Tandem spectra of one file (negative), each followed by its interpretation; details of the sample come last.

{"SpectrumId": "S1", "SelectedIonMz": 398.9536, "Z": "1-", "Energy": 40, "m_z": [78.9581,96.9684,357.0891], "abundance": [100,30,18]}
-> Likely inorganic or metal-containing ion. Estimated probability 0.80. The spectrum may be mixed. Retention 321 s.

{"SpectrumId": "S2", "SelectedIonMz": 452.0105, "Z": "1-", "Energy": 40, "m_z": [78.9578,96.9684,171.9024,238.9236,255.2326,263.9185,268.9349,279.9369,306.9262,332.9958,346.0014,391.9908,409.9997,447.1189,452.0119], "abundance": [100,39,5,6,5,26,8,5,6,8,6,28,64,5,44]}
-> Likely inorganic or metal-containing ion. Estimated probability 0.80. Retention 321 s.

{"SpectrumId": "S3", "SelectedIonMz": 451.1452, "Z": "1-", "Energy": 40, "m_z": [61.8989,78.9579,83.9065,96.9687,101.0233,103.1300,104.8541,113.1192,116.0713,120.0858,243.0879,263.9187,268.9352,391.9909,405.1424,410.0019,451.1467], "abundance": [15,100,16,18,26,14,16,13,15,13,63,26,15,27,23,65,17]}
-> Unassigned. Retention 321 s.

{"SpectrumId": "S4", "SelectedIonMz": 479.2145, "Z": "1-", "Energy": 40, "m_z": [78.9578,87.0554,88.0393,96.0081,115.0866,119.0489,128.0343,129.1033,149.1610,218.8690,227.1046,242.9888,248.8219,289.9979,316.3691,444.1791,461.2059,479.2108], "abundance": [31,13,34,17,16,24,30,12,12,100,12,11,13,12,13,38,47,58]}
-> Unknown. Retention 322 s.

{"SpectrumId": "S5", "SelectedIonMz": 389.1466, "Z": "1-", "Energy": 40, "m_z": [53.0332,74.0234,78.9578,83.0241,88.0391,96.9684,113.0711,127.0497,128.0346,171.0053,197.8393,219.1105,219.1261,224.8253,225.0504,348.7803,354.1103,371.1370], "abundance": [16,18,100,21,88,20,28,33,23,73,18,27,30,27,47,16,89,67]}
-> Unassigned. Retention 322 s.

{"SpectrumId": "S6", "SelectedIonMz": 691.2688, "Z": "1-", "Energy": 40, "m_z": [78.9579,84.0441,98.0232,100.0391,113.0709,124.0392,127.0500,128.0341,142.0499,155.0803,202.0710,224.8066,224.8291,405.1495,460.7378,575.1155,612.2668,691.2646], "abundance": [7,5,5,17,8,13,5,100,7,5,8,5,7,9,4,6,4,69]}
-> No confident match or formula. Retention 323 s.

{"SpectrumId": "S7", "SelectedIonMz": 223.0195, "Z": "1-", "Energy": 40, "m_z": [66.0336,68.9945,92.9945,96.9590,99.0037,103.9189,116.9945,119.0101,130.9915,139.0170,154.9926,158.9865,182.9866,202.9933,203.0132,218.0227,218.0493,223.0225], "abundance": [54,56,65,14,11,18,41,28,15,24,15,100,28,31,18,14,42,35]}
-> Ion formula probably C6H5F6O2-. Estimated probability 0.57. The spectrum may be mixed. Retention 324 s.
Peak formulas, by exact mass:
  203.0132 = C6H4F5O2- (HF lost)
  182.9866 = C3HF6O2- (C3H4 lost)
  158.9865 = C4F5O- (C2H5FO lost)
  139.0170 = C5H3F4- (CH2F2O2 lost)
  130.9915 = C3F5- (C3H5FO2 lost)
  119.0101 = C5H2F3-
  116.9945 = C5F3-
  99.0037 = C5HF2-
  92.9945 = C3F3-
  68.9945 = CF3-

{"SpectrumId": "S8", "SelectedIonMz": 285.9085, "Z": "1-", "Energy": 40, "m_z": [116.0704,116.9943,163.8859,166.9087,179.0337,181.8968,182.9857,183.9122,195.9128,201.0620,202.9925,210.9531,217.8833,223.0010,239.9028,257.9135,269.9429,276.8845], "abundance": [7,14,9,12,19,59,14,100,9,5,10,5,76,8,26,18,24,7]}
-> Likely inorganic or metal-containing ion. Estimated probability 0.65. Retention 324 s.

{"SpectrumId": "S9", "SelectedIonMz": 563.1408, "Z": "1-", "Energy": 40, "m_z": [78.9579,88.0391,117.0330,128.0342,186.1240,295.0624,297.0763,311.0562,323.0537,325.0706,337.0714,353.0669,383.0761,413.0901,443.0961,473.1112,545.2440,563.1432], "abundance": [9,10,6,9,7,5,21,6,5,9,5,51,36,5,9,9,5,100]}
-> Mass differences fit C6H12O6 to 383.0761. Retention 324 s.

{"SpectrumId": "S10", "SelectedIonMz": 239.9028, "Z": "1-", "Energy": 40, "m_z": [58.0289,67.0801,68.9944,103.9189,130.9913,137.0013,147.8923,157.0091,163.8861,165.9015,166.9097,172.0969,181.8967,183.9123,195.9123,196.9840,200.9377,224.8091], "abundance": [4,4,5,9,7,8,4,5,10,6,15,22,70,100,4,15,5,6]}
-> Likely iron adduct ion: FeC3H4O7S-. Estimated probability 0.58. Retention 324 s.

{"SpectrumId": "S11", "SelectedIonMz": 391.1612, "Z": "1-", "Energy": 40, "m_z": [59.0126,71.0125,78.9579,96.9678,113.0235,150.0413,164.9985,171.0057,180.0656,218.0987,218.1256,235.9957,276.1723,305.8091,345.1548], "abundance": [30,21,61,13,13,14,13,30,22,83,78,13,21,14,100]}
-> Ion formula probably C16H24N4NaO6-. This ion alone may not settle the call. Estimated probability 0.66. The spectrum may be mixed. Retention 325 s.
Peak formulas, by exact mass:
  218.1256 = C10H17N3NaO-
  218.0987 = C7H17NNaO5-
  180.0656 = C9H10NO3-
  113.0235 = C5H5O3-
  71.0125 = C3H3O2-
  59.0126 = C2H3O2-

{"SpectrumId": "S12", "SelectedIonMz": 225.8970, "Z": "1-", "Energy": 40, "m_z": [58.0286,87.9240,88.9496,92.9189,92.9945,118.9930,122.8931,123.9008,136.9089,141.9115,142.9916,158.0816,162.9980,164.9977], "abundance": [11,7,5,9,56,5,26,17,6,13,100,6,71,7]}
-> Likely inorganic or metal-containing ion. Estimated probability 0.80. The spectrum may be mixed. Retention 325 s.

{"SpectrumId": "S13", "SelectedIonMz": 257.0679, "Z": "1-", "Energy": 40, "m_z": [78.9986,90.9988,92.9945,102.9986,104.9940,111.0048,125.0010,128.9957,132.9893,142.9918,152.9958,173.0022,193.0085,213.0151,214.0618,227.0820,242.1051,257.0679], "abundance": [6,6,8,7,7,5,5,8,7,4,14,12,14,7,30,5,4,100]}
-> Mass differences fit HNCO to 214.0618. The spectrum may be mixed. Retention 325 s.

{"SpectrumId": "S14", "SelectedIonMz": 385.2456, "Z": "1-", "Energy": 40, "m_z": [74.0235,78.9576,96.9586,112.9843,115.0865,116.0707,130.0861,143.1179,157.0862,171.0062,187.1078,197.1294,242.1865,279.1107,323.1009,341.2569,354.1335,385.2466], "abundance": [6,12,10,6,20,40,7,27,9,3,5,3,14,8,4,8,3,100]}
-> Tentative formulas, best first: C18H33N4O5- 0.28. Retention 327 s.

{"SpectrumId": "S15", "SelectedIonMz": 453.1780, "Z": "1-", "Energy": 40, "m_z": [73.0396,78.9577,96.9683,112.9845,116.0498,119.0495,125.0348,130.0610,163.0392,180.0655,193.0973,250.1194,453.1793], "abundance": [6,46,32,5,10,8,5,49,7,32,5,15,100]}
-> Unknown. Retention 327 s.

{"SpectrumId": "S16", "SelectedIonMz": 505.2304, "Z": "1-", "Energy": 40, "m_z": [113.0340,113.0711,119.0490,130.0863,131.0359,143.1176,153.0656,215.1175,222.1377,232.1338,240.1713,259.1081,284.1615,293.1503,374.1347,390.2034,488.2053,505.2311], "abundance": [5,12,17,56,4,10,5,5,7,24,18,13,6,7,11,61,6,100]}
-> Tentative formulas, best first: C24H33N4O8- 0.60. If right, neutral C24H34N4O8, [M-H]-. If C24H33N4O8-: assigned ions: 293.1503 C15H21N2O4-, 259.1081 C14H15N2O3-, 232.1338 C14H18NO2-, 215.1175 C13H15N2O-, 153.0656 C7H9N2O2-, 143.1176 C7H15N2O-, 130.0863 C6H12NO2-, 119.0490 C8H7O-, 113.0711 C5H9N2O-, 113.0340 C4H5N2O2-. Retention 328 s.

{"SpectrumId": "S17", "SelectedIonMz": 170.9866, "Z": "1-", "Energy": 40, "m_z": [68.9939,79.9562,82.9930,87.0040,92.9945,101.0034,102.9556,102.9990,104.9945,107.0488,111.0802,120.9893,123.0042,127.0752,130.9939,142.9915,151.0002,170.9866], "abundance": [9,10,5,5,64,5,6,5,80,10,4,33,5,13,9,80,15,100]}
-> Ion formula probably C5F5O-. Estimated probability 0.82. The spectrum may be mixed. Retention 328 s.
Peak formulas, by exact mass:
  170.9866 = precursor
  142.9915 = C4F5- (CO lost)
  120.9893 = C4F3O- (CF2 lost)
  104.9945 = C4F3- (CF2O lost)
  92.9945 = C3F3- (C2F2O lost)
  82.9930 = C4FO- (CF4 lost)
Possible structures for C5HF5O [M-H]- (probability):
  3,4,4,5,5-pentafluorocyclopent-2-en-1-one, O=C1C=C(F)C(F)(F)C1(F)F, p=7%
  2,3,4,5,6-pentafluoro-2H-pyran, FC1=C(F)C(F)=C(F)C(F)O1, p=4%
  O=C1C(F)=CC(F)(F)C1(F)F (in silico), p=4%
  not listed, p=85%

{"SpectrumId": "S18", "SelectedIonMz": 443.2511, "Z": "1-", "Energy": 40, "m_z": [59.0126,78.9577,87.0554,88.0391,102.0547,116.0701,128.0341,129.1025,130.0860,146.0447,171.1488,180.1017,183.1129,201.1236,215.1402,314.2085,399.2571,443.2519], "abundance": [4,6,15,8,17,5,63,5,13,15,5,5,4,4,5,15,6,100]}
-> Mass differences fit C5H7NO3 to 314.2085. Retention 329 s.

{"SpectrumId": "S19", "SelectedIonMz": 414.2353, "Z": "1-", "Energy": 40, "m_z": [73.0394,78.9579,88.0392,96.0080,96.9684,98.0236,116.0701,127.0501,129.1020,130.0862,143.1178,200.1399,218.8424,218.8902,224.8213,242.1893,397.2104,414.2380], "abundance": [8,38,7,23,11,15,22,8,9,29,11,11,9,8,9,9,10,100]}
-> No confident match or formula. Retention 329 s.

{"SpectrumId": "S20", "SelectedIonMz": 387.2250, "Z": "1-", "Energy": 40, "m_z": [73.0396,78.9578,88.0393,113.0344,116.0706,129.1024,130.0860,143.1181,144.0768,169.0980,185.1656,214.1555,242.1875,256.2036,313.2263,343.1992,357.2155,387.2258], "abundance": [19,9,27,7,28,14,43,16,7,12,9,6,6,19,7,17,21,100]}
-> Tentative formulas, best first: C17H31N4O6- 0.31. Retention 330 s.

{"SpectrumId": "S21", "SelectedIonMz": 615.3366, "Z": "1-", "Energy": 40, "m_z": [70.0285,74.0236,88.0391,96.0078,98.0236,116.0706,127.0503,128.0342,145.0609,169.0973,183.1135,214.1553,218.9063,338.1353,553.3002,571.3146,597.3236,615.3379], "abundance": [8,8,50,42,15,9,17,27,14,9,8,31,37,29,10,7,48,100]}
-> Mass differences fit H2O to 597.3236. Retention 330 s.

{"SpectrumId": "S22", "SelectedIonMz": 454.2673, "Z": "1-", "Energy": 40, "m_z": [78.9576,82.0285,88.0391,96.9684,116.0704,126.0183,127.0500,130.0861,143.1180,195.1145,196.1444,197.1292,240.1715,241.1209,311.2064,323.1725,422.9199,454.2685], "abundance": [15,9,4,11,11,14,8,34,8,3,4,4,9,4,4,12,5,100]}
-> Tentative formulas, best first: C19H41N3O7P- 0.51. If right, neutral C19H42N3O7P, [M-H]-. If C19H41N3O7P-: main product ions: 323.1725 C13H28N2O5P-, 196.1444 C10H18N3O-, 195.1145 C8H20O3P-, 143.1180 C7H15N2O-, 130.0861 C6H12NO2-, 127.0500 C5H7N2O2-, 126.0183 C5H4NO3-, 116.0704 C5H10NO2-, 96.9684 H2O4P-, 88.0391 C3H6NO2-, 82.0285 C4H4NO-, 78.9576 O3P-. Retention 330 s.

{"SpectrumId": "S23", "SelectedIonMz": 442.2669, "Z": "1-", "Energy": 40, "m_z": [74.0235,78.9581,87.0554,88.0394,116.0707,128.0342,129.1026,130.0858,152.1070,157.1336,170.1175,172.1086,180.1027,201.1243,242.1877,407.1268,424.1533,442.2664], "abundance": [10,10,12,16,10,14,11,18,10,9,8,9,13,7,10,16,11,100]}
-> Ion formula probably C20H36N5O6-. This ion alone may not settle the call. Estimated probability 0.73. Retention 330 s.
Peak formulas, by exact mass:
  442.2664 = precursor
  201.1243 = C9H17N2O3-
  180.1027 = C10H14NO2-
  172.1086 = C7H14N3O2-
  170.1175 = C9H16NO2-
  157.1336 = C8H17N2O-
  152.1070 = C9H14NO-
  130.0858 = C6H12NO2-
  129.1026 = C6H13N2O-
  128.0342 = C5H6NO3-
  116.0707 = C5H10NO2-
  88.0394 = C3H6NO2-
  87.0554 = C3H7N2O-
  74.0235 = C2H4NO2-

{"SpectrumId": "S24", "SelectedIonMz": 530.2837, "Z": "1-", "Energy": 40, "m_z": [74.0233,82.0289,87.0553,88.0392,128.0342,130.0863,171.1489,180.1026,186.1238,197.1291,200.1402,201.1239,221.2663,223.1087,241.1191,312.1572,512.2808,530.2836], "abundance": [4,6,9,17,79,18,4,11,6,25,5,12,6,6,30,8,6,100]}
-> Unknown. Retention 331 s.

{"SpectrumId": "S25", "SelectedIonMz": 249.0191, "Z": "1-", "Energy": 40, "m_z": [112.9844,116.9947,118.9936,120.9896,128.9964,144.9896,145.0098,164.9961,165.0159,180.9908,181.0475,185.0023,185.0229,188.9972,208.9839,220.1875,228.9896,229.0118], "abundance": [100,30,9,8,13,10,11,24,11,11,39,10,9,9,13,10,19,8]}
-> Unknown. The spectrum may be mixed. Retention 331 s.

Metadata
Sample origin: Edwardsiella tarda
Instrument: Agilent 6470A
Preparation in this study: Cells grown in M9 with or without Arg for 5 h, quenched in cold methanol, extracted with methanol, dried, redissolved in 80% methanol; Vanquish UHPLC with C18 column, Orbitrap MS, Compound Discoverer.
Time: 5 h
Strain: ATCC 15947
Material: Bacterial cells
Medium: M9 minimal medium
Treatment: exogenous L-arginine
Dataset: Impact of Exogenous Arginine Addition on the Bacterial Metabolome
